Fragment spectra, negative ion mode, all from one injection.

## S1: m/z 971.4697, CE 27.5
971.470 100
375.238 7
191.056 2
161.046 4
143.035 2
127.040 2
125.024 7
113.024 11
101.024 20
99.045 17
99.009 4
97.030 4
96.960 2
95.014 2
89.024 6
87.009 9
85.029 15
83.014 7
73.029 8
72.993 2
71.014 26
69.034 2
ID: Small ions: 143.035 C6H7O4-, 127.040 C6H7O3-, 125.024 C6H5O3-, 113.024 C5H5O3-, 101.024 C4H5O3-, 99.045 C5H7O2-, 99.009 C4H3O3-, 97.030 C5H5O2-, 95.014 C5H3O2-, 89.024 C3H5O3-, 87.009 C3H3O3-, 85.029 C4H5O2-, 83.014 C4H3O2-, 73.029 C3H5O2-, 72.993 C2HO3-, 71.014 C3H3O2-, 69.034 C4H5O-. Commonly read as 113.024 (hexuronic acid or hexose fragment), 89.024 (lactate), though other structures fit. No confident formula. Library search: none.

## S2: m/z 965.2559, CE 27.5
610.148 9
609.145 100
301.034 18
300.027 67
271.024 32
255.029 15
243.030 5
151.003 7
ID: Ion formula probably C43H49O25-.

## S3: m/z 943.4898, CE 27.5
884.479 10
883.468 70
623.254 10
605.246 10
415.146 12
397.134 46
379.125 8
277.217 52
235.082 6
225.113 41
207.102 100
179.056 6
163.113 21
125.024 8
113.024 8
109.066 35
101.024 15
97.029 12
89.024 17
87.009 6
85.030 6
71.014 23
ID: Ion formula probably C47H75O19-.
Fragment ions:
- 71.014 = C3H3O2-
- 85.030 = C4H5O2-
- 87.009 = C3H3O3-
- 89.024 = C3H5O3-
- 97.029 = C5H5O2-
- 101.024 = C4H5O3-
- 109.066 = C7H9O-
- 113.024 = C5H5O3-
- 125.024 = C6H5O3-
- 163.113 = C11H15O-
- 179.056 = C6H11O6-
- 207.102 = C12H15O3-
- 225.113 = C12H17O4-
- 379.125 = C15H23O11-
- 415.146 = C15H27O13-
- 605.246 = C27H41O15-
- 884.479 = C45H72O17-•

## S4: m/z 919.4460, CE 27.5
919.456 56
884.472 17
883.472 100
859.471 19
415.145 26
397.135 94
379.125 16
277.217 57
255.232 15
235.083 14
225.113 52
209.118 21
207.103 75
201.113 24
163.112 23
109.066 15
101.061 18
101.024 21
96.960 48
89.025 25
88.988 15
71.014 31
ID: Mass differences fit HCl to 883.472. Small ions: 101.061 C5H9O2-, 101.024 C4H5O3-, 89.025 C3H5O3-, 71.014 C3H3O2-. Commonly read as 89.025 (lactate), though other structures fit. No confident formula. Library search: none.

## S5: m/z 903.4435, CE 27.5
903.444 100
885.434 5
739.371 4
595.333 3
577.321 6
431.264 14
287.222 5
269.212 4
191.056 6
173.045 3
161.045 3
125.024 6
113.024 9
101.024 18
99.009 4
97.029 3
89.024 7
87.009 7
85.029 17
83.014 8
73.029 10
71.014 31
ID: [M-H]- of C40H72O22; a weak lead is CCCCC(CCCCCCCCC(O)CC(=O)O)OC1OC(COC2OC(C)C(O)C(O)C2O)C(O)C(O)C1OC1OC(CO)C(O)C(O)C1OC1OC(C)C(O)C(O)C1O or something close to it.
Fragment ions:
- 71.014 = C3H3O2-
- 73.029 = C3H5O2-
- 83.014 = C4H3O2-
- 85.029 = C4H5O2-
- 87.009 = C3H3O3-
- 89.024 = C3H5O3-
- 97.029 = C5H5O2-
- 99.009 = C4H3O3-
- 101.024 = C4H5O3-
- 113.024 = C5H5O3-
- 125.024 = C6H5O3-
- 161.045 = C6H9O5-
- 173.045 = C7H9O5-
- 191.056 = C7H11O6-
- 885.434 = C40H69O21- loss of H2O
- 903.444 = C40H71O22- (precursor)

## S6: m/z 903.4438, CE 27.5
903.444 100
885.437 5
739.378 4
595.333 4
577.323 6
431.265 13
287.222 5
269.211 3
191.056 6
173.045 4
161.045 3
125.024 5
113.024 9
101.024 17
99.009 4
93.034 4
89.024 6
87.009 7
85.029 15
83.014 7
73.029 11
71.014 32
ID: [M-H]- of C40H72O22; a weak lead is CCCCC(CCCCCCCCC(O)CC(=O)O)OC1OC(COC2OC(C)C(O)C(O)C2O)C(O)C(O)C1OC1OC(CO)C(O)C(O)C1OC1OC(C)C(O)C(O)C1O or something close to it.
Fragment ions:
- 71.014 = C3H3O2-
- 73.029 = C3H5O2-
- 83.014 = C4H3O2-
- 85.029 = C4H5O2-
- 87.009 = C3H3O3-
- 89.024 = C3H5O3-
- 93.034 = C6H5O-
- 99.009 = C4H3O3-
- 101.024 = C4H5O3-
- 113.024 = C5H5O3-
- 125.024 = C6H5O3-
- 173.045 = C7H9O5-
- 191.056 = C7H11O6-
- 431.265 = C22H39O8-
- 577.323 = C28H49O12-
- 595.333 = C28H51O13-
- 739.378 = C34H59O17-
- 885.437 = C40H69O21- loss of H2O
- 903.444 = C40H71O22- (precursor)

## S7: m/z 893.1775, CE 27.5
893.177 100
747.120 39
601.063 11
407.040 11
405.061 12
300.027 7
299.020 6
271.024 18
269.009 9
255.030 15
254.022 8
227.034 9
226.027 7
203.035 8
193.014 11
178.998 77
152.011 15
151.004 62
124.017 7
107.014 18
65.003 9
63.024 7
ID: Mass differences fit C6H10O4 to 747.120. Small ions: 63.024 C5H3-. No confident formula. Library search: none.

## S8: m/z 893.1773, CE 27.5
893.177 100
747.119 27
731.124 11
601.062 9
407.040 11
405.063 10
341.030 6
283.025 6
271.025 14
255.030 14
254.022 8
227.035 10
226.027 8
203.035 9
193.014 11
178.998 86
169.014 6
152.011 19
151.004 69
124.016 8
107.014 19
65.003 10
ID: Mass differences fit C6H10O4 to 747.119. No confident formula. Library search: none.

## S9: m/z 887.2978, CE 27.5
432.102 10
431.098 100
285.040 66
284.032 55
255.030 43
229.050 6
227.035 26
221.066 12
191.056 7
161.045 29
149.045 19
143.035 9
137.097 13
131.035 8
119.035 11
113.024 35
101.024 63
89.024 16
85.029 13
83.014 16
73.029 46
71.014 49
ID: Ion formula probably C43H51O20-.
Fragment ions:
- 71.014 = C3H3O2-
- 73.029 = C3H5O2-
- 83.014 = C4H3O2-
- 85.029 = C4H5O2-
- 89.024 = C3H5O3-
- 101.024 = C4H5O3-
- 113.024 = C5H5O3-
- 119.035 = C4H7O4-
- 131.035 = C5H7O4-
- 137.097 = C9H13O-
- 143.035 = C6H7O4-
- 149.045 = C5H9O5-
- 161.045 = C6H9O5-
- 191.056 = C7H11O6-
- 221.066 = C8H13O7-
- 227.035 = C13H7O4-

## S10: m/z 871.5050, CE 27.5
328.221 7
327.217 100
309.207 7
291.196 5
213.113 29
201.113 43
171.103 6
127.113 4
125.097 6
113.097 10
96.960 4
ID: Small ions: 171.103 C9H15O3-, 125.097 C8H13O-, 113.097 C7H13O-. No confident formula. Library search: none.

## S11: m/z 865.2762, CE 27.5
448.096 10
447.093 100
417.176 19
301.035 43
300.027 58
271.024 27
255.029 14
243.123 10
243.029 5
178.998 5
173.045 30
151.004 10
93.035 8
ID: Ion formula probably C40H49O21-.

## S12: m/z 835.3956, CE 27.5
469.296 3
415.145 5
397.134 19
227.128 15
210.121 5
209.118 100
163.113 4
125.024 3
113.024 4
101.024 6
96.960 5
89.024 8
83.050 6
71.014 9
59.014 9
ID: Small ions: 101.024 C4H5O3-, 89.024 C3H5O3-, 83.050 C5H7O-, 71.014 C3H3O2-, 59.014 C2H3O2-. No confident formula. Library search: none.

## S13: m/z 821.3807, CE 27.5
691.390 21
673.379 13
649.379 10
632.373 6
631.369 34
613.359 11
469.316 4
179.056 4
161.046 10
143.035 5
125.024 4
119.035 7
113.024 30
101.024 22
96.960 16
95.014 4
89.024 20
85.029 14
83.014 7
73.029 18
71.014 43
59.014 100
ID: Small ions: 113.024 C5H5O3-, 101.024 C4H5O3-, 89.024 C3H5O3-, 85.029 C4H5O2-, 83.014 C4H3O2-, 73.029 C3H5O2-, 71.014 C3H3O2-, 59.014 C2H3O2-. Commonly read as 113.024 (hexuronic acid or hexose fragment), 89.024 (lactate), though other structures fit. No confident formula. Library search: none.

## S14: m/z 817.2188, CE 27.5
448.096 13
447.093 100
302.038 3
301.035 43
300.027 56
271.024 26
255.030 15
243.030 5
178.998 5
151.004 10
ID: C38H41O20-; most likely C36H38O18 as [M+CH3COO]-. No structure assigned.

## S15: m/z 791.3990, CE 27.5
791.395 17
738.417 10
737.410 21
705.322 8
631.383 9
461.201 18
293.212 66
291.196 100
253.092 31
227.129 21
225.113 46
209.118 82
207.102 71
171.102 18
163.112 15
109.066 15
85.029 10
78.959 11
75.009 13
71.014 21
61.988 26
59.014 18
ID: Small ions: 109.066 C7H9O-, 75.009 C2H3O3-, 71.014 C3H3O2-, 59.014 C2H3O2-. No confident formula. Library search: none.

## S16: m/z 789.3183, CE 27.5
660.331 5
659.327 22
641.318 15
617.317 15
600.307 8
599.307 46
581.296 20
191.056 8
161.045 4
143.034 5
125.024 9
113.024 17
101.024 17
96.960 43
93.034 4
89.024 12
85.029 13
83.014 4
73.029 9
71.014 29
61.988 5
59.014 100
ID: Small ions: 113.024 C5H5O3-, 101.024 C4H5O3-, 89.024 C3H5O3-, 85.029 C4H5O2-, 73.029 C3H5O2-, 71.014 C3H3O2-, 59.014 C2H3O2-. Commonly read as 113.024 (hexuronic acid or hexose fragment), though other structures fit. No confident formula. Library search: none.

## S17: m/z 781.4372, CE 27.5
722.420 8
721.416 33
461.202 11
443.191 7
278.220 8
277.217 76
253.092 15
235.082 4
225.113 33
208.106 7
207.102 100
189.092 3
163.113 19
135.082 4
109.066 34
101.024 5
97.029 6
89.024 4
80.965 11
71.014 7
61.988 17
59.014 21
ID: Ion formula probably C41H65O14-.
Fragment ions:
- 59.014 = C2H3O2-
- 71.014 = C3H3O2-
- 89.024 = C3H5O3-
- 97.029 = C5H5O2-
- 101.024 = C4H5O3-
- 109.066 = C7H9O-
- 163.113 = C11H15O-
- 207.102 = C12H15O3-
- 225.113 = C12H17O4-

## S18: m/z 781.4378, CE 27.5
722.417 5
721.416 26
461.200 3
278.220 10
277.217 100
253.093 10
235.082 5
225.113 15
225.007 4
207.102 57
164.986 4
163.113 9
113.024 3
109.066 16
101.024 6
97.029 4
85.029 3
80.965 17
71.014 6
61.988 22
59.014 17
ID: Ion formula probably C41H65O14-.

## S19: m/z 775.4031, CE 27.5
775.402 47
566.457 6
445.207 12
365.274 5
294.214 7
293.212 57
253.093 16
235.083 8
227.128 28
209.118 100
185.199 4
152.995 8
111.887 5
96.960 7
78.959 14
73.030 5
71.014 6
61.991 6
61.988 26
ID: Small ions: 73.030 C3H5O2-, 71.014 C3H3O2-. No confident formula. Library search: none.

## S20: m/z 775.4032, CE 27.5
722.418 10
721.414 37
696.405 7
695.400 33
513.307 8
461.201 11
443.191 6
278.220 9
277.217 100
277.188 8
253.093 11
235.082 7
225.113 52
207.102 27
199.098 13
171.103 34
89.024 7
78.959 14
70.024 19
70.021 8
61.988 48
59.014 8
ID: Small ions: 89.024 C3H5O3-, 59.014 C2H3O2-. No confident formula. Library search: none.

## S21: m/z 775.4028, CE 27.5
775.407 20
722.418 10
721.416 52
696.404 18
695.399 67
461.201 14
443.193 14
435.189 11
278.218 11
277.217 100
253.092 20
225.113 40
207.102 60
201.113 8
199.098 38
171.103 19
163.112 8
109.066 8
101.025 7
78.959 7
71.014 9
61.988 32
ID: Small ions: 109.066 C7H9O-, 101.025 C4H5O3-, 71.014 C3H3O2-. No confident formula. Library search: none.

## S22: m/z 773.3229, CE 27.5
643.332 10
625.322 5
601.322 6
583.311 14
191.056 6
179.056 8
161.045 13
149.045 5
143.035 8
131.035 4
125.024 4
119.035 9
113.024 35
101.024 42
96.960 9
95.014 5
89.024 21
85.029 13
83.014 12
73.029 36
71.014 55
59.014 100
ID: C36H53O18-; most likely C35H52O16 as [M+HCOO]-. No structure assigned. Class: Steroids and steroid derivatives.
Fragment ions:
- 59.014 = C2H3O2-
- 71.014 = C3H3O2-
- 73.029 = C3H5O2-
- 83.014 = C4H3O2-
- 85.029 = C4H5O2-
- 89.024 = C3H5O3-
- 95.014 = C5H3O2-
- 101.024 = C4H5O3-
- 113.024 = C5H5O3-
- 119.035 = C4H7O4-
- 125.024 = C6H5O3-
- 131.035 = C5H7O4-
- 143.035 = C6H7O4-
- 149.045 = C5H9O5-
- 161.045 = C6H9O5-
- 179.056 = C6H11O6-
- 191.056 = C7H11O6-
- 601.322 = C30H49O12-

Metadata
Organism listed for the study: Calystegia hederacea
MS platform: Q Exactive
Dataset: Reference metabolome of Calystegia hederacea, several tissues, redundant spectra removed
